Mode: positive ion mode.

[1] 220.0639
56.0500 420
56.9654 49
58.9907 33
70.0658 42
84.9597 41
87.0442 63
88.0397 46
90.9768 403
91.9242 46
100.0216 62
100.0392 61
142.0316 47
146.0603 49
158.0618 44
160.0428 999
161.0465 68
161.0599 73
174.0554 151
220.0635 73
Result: Ion formula probably C8H14NO4S+. The call may need more than this one scan. Observed at 97 s.
Ranked candidates for C8H13NO4S [M+H]+: COC(=O)C(C)N1CSCC1C(=O)O (in silico) 0.10; something else 0.90

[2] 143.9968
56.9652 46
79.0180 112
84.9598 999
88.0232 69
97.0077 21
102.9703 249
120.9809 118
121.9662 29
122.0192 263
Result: Reads as inorganic or metal-containing ion. Observed at 94 s.

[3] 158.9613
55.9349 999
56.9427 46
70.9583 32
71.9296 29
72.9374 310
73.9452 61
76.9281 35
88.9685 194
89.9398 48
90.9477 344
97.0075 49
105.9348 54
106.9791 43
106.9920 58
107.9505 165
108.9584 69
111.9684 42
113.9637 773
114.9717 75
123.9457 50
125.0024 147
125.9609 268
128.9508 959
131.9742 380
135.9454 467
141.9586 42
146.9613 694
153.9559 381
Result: Reads as inorganic or metal-containing ion. Observed at 88 s.

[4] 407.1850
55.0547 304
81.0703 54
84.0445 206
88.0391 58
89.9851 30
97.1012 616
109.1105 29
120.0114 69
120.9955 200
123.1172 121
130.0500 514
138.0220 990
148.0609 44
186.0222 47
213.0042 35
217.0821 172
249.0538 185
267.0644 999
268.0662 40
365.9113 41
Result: Candidate ion formulas, none certain: C17H31N2O7S+ (score 0.15, explains 91%). By mass alone: 130.0500 C5H8NO3+, 123.1172 C9H15+, 97.1012 C7H13+, 84.0445 C4H6NO+, 55.0547 C4H7+. Observed at 102 s.

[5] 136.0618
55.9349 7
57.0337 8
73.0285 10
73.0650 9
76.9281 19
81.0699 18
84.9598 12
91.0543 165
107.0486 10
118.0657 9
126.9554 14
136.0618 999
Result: Ion formula probably C5H6N5+. Observed at 91 s.

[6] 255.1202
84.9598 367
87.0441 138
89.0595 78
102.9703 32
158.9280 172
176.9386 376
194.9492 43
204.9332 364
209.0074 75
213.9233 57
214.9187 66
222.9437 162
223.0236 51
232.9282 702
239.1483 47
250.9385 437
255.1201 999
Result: Reads as inorganic or metal-containing ion. Observed at 101 s.

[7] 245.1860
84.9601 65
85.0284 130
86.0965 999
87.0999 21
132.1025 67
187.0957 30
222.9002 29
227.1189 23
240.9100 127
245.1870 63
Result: Tentatively H-Leu-Ile-OH, CCC(C)C(NC(=O)C(N)CC(C)C)C(=O)O or a related isomer (C12H24N2O3, [M+H]+). Class: Carboxylic acids and derivatives. This scan alone may not settle the call. Observed at 106 s.

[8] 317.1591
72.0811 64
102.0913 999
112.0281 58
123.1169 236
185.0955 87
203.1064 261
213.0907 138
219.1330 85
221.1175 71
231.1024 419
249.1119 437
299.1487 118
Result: Ion formula probably C15H25O7+. Observed at 105 s.

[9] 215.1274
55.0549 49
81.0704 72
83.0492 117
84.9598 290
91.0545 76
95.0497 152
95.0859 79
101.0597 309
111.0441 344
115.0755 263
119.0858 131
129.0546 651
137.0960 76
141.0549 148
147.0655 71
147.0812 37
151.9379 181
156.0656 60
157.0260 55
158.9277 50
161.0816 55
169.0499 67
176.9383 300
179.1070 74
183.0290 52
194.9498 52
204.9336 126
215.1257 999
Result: Candidate ion formulas, none certain: C11H19O4+ (score 0.28, explains 70%). Neutral losses: 2 H2O to 179.1070, C5H8 to 147.0655. By mass alone: 95.0859 C7H11+, 95.0497 C6H7O+, 81.0704 C6H9+, 55.0549 C4H7+. Observed at 101 s.

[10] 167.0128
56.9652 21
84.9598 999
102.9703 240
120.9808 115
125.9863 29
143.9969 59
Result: Reads as inorganic or metal-containing ion. Observed at 87 s.

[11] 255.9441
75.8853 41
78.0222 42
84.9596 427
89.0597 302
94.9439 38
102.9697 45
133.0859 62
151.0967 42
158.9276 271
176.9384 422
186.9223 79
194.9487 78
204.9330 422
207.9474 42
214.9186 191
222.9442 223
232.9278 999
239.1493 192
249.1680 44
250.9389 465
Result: Reads as inorganic or metal-containing ion. Observed at 106 s.

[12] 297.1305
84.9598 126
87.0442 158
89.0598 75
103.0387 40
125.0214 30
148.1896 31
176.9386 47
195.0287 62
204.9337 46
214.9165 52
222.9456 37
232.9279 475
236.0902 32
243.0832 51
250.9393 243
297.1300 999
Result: Reads as inorganic or metal-containing ion. This scan alone may not settle the call. Observed at 104 s.

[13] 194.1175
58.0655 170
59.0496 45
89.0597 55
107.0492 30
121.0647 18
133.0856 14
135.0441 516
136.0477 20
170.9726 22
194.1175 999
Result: Ion C11H16NO2+, likely [M]+ of C11H16NO2; structure open. Observed at 101 s.
Ranked candidates for C11H16NO2 [M]+: (4-carboxyphenyl)methyl-trimethylazanium, C[N+](C)(C)Cc1ccc(C(=O)O)cc1 0.57; (3-carboxyphenyl)methyl-trimethylazanium, C[N+](C)(C)Cc1cccc(C(=O)O)c1 0.06; something else 0.37

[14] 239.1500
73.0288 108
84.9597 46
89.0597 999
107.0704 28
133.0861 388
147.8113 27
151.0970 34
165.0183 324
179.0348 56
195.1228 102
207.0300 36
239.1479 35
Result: [M+H]+ of C10H22O6, probably pentaethylene glycol, OCCOCCOCCOCCOCCO. Class: Organooxygen compounds. Observed at 99 s.
Ranked candidates for C10H22O6 [M+H]+: pentaethylene glycol, OCCOCCOCCOCCOCCO 0.85; something else 0.15

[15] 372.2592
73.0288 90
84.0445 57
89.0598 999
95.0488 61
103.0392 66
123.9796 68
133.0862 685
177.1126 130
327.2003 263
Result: Ion C16H38NO8+, likely [M+NH4]+ of C16H34O8; structure open. Class: Organooxygen compounds. Observed at 98 s.
Ranked candidates for C16H34O8 [M+NH4]+: CCOCCOCCOCCOCCOCCOCCOCCO 0.30; CCC(O)COCCOCCOCCOCCOCCOCCO 0.05; something else 0.65

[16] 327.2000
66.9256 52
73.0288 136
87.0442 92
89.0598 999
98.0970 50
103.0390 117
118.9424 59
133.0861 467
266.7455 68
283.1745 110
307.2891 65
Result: [M+H]+ of C14H30O8, probably heptaethylene glycol, OCCOCCOCCOCCOCCOCCOCCO. Class: Organooxygen compounds. Observed at 93 s.
Ranked candidates for C14H30O8 [M+H]+: heptaethylene glycol, OCCOCCOCCOCCOCCOCCOCCO 0.72; something else 0.28

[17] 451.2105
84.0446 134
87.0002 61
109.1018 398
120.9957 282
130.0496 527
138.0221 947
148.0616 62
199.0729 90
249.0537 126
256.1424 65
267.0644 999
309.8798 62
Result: Candidate ion formulas, none certain: C19H35N2O8S+ (score 0.19, explains 86%). By mass alone: 130.0496 C5H8NO3+, 109.1018 C8H13+, 84.0446 C4H6NO+. Observed at 91 s.

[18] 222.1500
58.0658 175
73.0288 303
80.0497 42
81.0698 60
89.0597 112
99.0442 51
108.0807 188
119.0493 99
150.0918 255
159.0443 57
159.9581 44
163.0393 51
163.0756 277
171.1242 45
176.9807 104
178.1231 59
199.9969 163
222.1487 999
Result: Ion formula probably C13H20NO2+. Observed at 104 s.

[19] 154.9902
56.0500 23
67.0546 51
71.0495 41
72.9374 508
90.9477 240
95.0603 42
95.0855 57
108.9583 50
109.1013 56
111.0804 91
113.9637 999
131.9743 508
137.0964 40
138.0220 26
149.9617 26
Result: Reads as inorganic or metal-containing ion. Observed at 87 s.

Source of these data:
Source given for the study: environmental samples
Mass spectrometer: Q Exactive
Preparation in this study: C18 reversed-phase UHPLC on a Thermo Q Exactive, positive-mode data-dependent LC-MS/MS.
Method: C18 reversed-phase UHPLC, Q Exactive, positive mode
Title: EMP 500 Metabolomics
Accession: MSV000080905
